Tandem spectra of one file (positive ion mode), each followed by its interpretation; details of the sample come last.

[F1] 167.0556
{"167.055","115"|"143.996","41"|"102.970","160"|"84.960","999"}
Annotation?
C6H7N4O2+; most likely C6H6N4O2 as [M+H]+. No structure assigned. Some main peaks are unassigned, so the spectrum may be mixed. RT 2.9 min.

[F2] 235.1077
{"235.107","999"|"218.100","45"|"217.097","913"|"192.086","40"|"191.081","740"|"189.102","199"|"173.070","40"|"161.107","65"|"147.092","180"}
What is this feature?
[M+H]+ of C12H14N2O3; best candidate, uncertain: 4-(2-hydroxyethyl)-6,7-dimethyl-1H-quinoxaline-2,3-dione, Cc1cc2[nH]c(=O)c(=O)n(CCO)c2cc1C. RT 2.9 min.
Peak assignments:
147.092 C9H11N2+ (loss of C3H4O3)
161.107 C10H13N2+ (loss of C2H2O3)
173.070 C10H9N2O+ (loss of C2H6O2)
189.102 C11H13N2O+ (loss of CH2O2)
191.081 C10H11N2O2+ (loss of C2H4O)
217.097 C12H13N2O2+ (loss of H2O)
235.107 C12H15N2O3+ (precursor)
Chance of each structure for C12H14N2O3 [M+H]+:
0.56 4-(2-hydroxyethyl)-6,7-dimethyl-1H-quinoxaline-2,3-dione, Cc1cc2[nH]c(=O)c(=O)n(CCO)c2cc1C
0.44 none of these

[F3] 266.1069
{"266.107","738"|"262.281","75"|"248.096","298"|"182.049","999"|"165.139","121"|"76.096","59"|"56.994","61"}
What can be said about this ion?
[M+H]+ of C11H15N5OS, probably CSc1nc(NCC=C(C)CO)c2[nH]cnc2n1. A better scan would help confirm this. RT 3.0 min.
Peak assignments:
182.049 C6H8N5S+ (loss of C5H8O)
248.096 C11H14N5S+ (loss of H2O)
266.107 C11H16N5OS+ (precursor)
Chance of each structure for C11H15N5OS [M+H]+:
0.74 CSc1nc(NCC=C(C)CO)c2[nH]cnc2n1
0.26 none of these

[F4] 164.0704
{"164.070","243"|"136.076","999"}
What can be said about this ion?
The ion is C9H10NO2+. A better scan would help confirm this. RT 3.4 min.
Peak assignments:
136.076 C8H10NO+ (loss of CO)
164.070 C9H10NO2+ (precursor)

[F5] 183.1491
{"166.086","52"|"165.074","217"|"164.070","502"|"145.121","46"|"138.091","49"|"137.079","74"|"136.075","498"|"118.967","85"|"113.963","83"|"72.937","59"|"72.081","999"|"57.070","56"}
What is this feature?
The ion is C10H19N2O+. Some main peaks are unassigned, so the spectrum may be mixed. RT 3.3 min.

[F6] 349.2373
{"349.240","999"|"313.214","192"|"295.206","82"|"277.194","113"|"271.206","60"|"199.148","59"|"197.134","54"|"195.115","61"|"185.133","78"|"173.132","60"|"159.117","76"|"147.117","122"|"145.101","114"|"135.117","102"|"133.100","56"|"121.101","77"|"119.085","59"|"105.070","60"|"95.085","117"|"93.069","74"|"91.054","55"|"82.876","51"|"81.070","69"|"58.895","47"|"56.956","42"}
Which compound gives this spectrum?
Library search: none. Formula: undetermined. Neutral losses: 3 H2O to 295.206. Low-mass fragments fit 173.132 C13H17+, 159.117 C12H15+, 147.117 C11H15+, 145.101 C11H13+, 135.117 C10H15+, 121.101 C9H13+, 119.085 C9H11+, 105.070 C8H9+, 95.085 C7H11+, 93.069 C7H9+, 91.054 C7H7+, 81.070 C6H9+. RT 3.0 min.

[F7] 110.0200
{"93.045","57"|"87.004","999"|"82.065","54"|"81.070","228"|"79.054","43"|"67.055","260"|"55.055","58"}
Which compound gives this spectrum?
Probably not a sample metabolite as such: magnesium adduct ion, MgC2H4N3O+. A better scan would help confirm this. RT 3.2 min.

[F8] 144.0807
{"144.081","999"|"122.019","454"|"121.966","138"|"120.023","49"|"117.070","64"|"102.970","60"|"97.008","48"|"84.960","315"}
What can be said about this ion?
The ion is C10H10N+. This ion alone may not settle the call. RT 3.1 min.

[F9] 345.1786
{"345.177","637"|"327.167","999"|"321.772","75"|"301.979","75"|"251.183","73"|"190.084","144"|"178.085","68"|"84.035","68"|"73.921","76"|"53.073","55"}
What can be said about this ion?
Best ion formula, uncertain: C17H26N2NaO4+. A better scan would help confirm this. RT 3.4 min.
Peak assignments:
178.085 C8H13NNaO2+
190.084 C9H13NNaO2+
327.167 C17H24N2NaO3+ (loss of H2O)
345.177 C17H26N2NaO4+ (precursor)

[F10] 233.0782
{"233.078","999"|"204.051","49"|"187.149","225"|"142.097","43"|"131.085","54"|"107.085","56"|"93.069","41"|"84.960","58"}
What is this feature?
The ion is C11H14NaO4+. A better scan would help confirm this. RT 3.4 min.

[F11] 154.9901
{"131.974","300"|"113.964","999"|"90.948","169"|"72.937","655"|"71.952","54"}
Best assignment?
Reads as inorganic or metal-containing ion. RT 3.4 min.

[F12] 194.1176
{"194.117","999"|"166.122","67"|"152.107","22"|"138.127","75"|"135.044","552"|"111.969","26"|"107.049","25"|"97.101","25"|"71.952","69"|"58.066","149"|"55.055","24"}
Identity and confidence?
[M]+ of C11H16NO2; best candidate, uncertain: (4-carboxyphenyl)methyl-trimethylazanium, C[N+](C)(C)Cc1ccc(C(=O)O)cc1. RT 3.0 min.
Peak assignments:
55.055 C4H7+
58.066 C3H8N+
97.101 C7H13+ (loss of C4H3NO2)
107.049 C7H7O+ (loss of C4H9NO)
135.044 C8H7O2+ (loss of C3H9N)
138.127 C9H16N+ (loss of C2O2)
152.107 C9H14NO+ (loss of C2H2O)
166.122 C10H16NO+ (loss of CO)
194.117 C11H16NO2+ (precursor)
Chance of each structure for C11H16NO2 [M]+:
0.55 (4-carboxyphenyl)methyl-trimethylazanium, C[N+](C)(C)Cc1ccc(C(=O)O)cc1
0.06 (3-carboxyphenyl)methyl-trimethylazanium, C[N+](C)(C)Cc1cccc(C(=O)O)c1
0.39 none of these

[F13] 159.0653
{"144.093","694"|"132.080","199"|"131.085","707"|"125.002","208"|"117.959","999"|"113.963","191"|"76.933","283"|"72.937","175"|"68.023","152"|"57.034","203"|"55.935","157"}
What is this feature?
Reads as inorganic or metal-containing ion. A better scan would help confirm this. RT 3.0 min.

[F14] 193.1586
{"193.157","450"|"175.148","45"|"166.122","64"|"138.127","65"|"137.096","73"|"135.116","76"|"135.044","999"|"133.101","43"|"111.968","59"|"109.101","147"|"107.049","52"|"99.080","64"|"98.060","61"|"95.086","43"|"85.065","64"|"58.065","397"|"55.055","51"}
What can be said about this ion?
C13H21O+; most likely C13H20O as [M+H]+. No structure assigned. Some main peaks are unassigned, so the spectrum may be mixed. RT 3.0 min.

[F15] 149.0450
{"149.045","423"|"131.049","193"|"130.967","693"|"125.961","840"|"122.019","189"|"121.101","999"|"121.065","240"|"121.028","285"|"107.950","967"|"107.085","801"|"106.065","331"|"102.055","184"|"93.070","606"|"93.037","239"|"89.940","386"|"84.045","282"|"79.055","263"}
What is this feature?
Best ion formula, uncertain: C6H5N4O+. This ion alone may not settle the call. RT 2.9 min.

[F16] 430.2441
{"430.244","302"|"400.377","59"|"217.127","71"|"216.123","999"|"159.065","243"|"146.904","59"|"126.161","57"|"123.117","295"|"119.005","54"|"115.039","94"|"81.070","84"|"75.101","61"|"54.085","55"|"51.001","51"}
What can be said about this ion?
[M+H]+ of C21H35NO8, probably COC(=O)CCC(=O)OCCN1C(C)(C)CC(OC(=O)CCC(=O)OC)CC1(C)C. RT 3.1 min.
Peak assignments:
81.070 C6H9+
115.039 C5H7O3+
123.117 C9H15+
159.065 C7H11O4+
216.123 C10H18NO4+
430.244 C21H36NO8+ (precursor)
Chance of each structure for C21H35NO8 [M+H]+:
0.76 COC(=O)CCC(=O)OCCN1C(C)(C)CC(OC(=O)CCC(=O)OC)CC1(C)C
0.24 none of these

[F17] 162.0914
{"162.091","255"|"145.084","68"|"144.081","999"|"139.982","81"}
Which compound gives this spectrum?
[M+H]+ of C10H11NO, probably Indole-3-ethanol, OCCc1c[nH]c2ccccc12. Class: Indoles and derivatives. RT 3.2 min.
Peak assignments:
144.081 C10H10N+ (loss of H2O)
162.091 C10H12NO+ (precursor)
Chance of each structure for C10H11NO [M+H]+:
0.73 Indole-3-ethanol, OCCc1c[nH]c2ccccc12
0.27 none of these

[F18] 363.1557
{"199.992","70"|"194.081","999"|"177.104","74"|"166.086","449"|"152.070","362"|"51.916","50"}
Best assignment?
Best ion formula, uncertain: C18H23N2O6+. RT 2.9 min.
Peak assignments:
152.070 C8H10NO2+
166.086 C9H12NO2+
194.081 C10H12NO3+

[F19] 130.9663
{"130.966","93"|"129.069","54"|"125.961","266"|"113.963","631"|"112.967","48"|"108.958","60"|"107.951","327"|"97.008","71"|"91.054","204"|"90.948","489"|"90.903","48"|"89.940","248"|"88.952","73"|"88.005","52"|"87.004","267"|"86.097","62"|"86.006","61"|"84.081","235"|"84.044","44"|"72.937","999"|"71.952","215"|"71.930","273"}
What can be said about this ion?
Reads as inorganic or metal-containing ion. RT 3.4 min.

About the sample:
Sample origin: Rattus norvegicus
Mass spectrometer: Q Exactive
Extract: 50% MeOH
Method: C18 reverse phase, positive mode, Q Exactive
Material: cecum
Setting: site MI
Study: CMI - SEED - Cecum Metabolomics
